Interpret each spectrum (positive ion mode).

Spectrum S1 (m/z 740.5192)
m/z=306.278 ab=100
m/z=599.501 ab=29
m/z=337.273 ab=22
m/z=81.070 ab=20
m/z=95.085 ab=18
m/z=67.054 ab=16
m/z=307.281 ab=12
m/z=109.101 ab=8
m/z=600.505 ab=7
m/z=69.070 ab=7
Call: C41H75NO8P+; most likely C41H74NO8P as [M+H]+. No structure assigned. Class: Glycerophospholipids. Retention time: 9.2 min.
Structure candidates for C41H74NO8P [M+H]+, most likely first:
- LNAPE 18:2/N-18:2, CCCCCC=CCC=CCCCCCCCC(=O)NCCOP(=O)(O)OCC(O)COC(=O)CCCCCCCC=CCC=CCCCCC 30%
- other 70%
Fragment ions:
- 67.054 = C5H7+
- 69.070 = C5H9+
- 81.070 = C6H9+
- 95.085 = C7H11+
- 109.101 = C8H13+
- 306.278 = C20H36NO+
- 337.273 = C21H37O3+
- 599.501 = C39H67O4+

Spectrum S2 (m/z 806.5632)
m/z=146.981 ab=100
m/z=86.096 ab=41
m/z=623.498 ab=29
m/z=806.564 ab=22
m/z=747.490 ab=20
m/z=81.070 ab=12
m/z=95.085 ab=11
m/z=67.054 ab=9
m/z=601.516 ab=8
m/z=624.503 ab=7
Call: C44H82NNaO8P+; most likely C44H82NO8P as [M+Na]+. No structure assigned. Class: Glycerophospholipids. Retention time: 9.2 min.
Fragment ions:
- 67.054 = C5H7+
- 81.070 = C6H9+
- 86.096 = C5H12N+
- 95.085 = C7H11+
- 146.981 = C2H5NaO4P+
- 747.490 = C41H73NaO8P+ loss of C3H9N
- 806.564 = precursor

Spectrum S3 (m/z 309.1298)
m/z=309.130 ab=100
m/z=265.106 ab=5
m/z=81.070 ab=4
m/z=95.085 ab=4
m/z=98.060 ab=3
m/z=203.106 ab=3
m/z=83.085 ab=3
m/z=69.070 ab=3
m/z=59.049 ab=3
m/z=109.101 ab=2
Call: C14H22NaO6+; most likely C14H22O6 as [M+Na]+. No structure assigned. Retention time: 9.2 min.
Fragment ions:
- 59.049 = C3H7O+
- 69.070 = C5H9+
- 81.070 = C6H9+
- 83.085 = C6H11+
- 95.085 = C7H11+
- 109.101 = C8H13+
- 203.106 = C13H15O2+
- 309.130 = precursor

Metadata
Organism or sample type: Alternaria
Mass spectrometer: Q Exactive
Run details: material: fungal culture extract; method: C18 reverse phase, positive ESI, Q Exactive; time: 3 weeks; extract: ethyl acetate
Project: Chemical and Genetic Fungal Diversity
